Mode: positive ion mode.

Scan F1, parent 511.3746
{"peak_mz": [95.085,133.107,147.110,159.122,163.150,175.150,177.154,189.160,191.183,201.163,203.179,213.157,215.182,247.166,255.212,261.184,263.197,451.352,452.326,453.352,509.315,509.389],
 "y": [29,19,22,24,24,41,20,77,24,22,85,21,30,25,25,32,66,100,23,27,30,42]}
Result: Ion formula probably C33H51O4+. Some main peaks are unassigned, so the spectrum may be mixed. RT 482 s.

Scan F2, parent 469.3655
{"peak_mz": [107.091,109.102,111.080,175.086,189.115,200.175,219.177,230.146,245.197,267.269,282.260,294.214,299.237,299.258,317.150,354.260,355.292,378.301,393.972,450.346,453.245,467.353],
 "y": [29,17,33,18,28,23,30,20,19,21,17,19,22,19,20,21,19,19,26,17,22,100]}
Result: Ion formula probably C31H49O3+. This scan alone may not settle the call. Some main peaks are unassigned, so the spectrum may be mixed. RT 484 s.

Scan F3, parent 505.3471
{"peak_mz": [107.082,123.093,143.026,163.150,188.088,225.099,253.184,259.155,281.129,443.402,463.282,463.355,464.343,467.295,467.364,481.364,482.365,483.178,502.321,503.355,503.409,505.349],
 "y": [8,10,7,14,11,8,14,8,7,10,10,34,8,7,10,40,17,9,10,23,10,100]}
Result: Small ions: 163.150 C12H19+, 123.093 C7H11N2+. RT 487 s.

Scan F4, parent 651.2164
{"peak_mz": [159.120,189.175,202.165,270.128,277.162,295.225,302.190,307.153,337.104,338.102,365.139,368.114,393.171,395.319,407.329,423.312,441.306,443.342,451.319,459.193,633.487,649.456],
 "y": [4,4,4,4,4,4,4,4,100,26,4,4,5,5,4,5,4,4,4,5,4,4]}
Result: Ion formula probably C36H36NaO10+. This scan alone may not settle the call. RT 488 s.

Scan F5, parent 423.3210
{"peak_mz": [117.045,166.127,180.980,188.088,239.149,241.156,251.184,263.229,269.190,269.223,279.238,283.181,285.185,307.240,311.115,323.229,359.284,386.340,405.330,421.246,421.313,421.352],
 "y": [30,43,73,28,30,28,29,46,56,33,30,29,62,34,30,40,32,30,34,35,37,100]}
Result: Ion formula probably C27H44NaO2+. Another ion of the same compound would help confirm this. Some main peaks are unassigned, so the spectrum may be mixed. RT 489 s.

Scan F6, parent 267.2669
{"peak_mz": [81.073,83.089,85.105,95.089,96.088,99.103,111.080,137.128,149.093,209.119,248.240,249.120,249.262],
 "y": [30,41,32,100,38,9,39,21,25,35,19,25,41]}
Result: Ion formula probably C18H35O+. RT 490 s.

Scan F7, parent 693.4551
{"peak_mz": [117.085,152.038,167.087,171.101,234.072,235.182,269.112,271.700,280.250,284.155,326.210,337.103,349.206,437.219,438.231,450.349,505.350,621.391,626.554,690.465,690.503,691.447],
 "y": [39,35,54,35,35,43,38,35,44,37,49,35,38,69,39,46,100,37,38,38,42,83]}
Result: The ion is C37H66NaO10+. Another ion of the same compound would help confirm this. RT 491 s.

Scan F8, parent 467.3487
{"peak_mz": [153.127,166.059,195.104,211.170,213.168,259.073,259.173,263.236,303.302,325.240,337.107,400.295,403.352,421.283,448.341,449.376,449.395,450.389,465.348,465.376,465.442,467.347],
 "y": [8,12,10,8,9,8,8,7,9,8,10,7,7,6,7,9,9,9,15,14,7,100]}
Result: Ion formula probably C29H48NaO3+. Another ion of the same compound would help confirm this. RT 499 s.

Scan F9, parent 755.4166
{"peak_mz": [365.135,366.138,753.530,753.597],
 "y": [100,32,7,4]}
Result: Unknown. RT 504 s.

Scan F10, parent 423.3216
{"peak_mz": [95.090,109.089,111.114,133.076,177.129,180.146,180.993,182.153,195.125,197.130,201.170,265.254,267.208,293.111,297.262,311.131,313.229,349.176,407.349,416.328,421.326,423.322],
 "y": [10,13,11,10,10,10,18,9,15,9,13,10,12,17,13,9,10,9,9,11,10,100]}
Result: Ion formula probably C27H44NaO2+. Another ion of the same compound would help confirm this. RT 510 s.

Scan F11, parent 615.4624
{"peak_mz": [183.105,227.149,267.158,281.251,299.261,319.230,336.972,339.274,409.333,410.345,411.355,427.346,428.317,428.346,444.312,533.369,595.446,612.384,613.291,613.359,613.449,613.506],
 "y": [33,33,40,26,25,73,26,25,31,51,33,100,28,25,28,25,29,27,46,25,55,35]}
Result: Ion formula probably C36H64NaO6+. Another ion of the same compound would help confirm this. RT 511 s.

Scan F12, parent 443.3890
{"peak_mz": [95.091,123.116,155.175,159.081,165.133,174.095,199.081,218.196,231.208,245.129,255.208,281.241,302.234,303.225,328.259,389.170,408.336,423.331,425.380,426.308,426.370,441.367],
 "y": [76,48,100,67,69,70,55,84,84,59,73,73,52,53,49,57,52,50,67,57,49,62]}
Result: Ion formula probably C30H51O2+. This scan alone may not settle the call. Some main peaks are unassigned, so the spectrum may be mixed. RT 512 s.

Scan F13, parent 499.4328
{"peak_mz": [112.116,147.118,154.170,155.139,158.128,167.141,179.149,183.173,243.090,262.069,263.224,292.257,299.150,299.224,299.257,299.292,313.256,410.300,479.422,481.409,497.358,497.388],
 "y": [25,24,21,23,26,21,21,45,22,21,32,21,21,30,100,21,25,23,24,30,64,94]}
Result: Ion formula probably C30H59O5+. This scan alone may not settle the call. Some main peaks are unassigned, so the spectrum may be mixed. RT 512 s.

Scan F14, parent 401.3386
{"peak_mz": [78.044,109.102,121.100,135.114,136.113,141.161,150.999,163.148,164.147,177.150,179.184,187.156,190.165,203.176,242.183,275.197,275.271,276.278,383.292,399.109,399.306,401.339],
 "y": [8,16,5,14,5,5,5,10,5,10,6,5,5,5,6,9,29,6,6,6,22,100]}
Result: Ion formula probably C27H45O2+. This scan alone may not settle the call. RT 513 s.

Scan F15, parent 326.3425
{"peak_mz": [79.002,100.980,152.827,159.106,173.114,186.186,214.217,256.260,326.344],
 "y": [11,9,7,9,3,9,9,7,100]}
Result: Ion formula probably C21H44NO+. This scan alone may not settle the call. RT 519 s.

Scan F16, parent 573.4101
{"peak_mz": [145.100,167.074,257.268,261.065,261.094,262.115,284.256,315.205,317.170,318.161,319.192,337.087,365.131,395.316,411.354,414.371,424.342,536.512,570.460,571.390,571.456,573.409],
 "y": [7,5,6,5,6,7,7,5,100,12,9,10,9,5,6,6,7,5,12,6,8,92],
 "ion": ["","","","","","","","","C17H26NaO4+","","C19H27O4+","","","","","","","","","","","C33H58NaO6+ (precursor)"]}
Result: Ion C33H58NaO6+, likely [M+Na]+ of C33H58O6; structure open. This scan alone may not settle the call. RT 522 s.

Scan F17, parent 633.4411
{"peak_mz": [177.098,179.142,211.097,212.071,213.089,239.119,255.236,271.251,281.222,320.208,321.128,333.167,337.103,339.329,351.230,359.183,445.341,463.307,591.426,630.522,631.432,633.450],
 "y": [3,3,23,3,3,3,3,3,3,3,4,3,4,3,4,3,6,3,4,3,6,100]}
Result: Ion formula probably C39H62NaO5+. Another ion of the same compound would help confirm this. RT 524 s.

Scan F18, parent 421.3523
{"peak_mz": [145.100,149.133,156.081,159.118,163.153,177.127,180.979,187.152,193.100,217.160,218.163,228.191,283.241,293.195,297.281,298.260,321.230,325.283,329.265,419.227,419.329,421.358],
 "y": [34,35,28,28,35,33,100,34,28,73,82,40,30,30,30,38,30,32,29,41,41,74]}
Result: Ion formula probably C23H49O6+. This spectrum alone may not be enough to confirm it. Some main peaks are unassigned, so the spectrum may be mixed. RT 524 s.

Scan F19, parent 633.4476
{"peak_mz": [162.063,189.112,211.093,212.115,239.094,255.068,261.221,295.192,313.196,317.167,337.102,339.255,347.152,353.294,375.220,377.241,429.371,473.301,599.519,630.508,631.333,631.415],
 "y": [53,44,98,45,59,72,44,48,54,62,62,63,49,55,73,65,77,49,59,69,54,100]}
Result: Ion formula probably C39H62NaO5+. Another ion of the same compound would help confirm this. RT 526 s.

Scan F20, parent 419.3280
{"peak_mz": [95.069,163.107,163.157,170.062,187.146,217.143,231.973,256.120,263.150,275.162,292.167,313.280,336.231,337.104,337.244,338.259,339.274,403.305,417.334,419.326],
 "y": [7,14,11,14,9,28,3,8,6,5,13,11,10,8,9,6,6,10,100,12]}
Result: Ion formula probably C28H44NaO+. Another ion of the same compound would help confirm this. Some main peaks are unassigned, so the spectrum may be mixed. RT 526 s.

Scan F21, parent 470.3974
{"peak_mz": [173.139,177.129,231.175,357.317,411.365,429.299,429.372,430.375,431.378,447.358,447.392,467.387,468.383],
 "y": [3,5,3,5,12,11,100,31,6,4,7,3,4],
 "ion": ["","C12H17O+","","C25H41O+","C29H47O+ loss of C2H5NO","","C29H49O2+ loss of C2H3N","","","","","",""]}
Result: Ion formula probably C31H52NO2+. Another ion of the same compound would help confirm this. RT 531 s.

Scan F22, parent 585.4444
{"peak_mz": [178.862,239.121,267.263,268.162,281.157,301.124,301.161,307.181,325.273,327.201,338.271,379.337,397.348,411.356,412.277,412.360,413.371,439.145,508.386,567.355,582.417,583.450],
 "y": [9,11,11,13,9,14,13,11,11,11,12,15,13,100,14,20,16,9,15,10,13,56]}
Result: Ion formula probably C35H62NaO5+. Another ion of the same compound would help confirm this. RT 540 s.

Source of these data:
Sample origin: Homo sapiens
Acquired on: maXis
Study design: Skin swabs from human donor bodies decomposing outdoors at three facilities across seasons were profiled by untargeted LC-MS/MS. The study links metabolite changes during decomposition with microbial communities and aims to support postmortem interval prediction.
Extract: 80% methanol
Method: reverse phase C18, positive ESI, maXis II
Treatment: decomposition of donor body outdoors
Material: skin swab
Clinical group: deceased
Dataset: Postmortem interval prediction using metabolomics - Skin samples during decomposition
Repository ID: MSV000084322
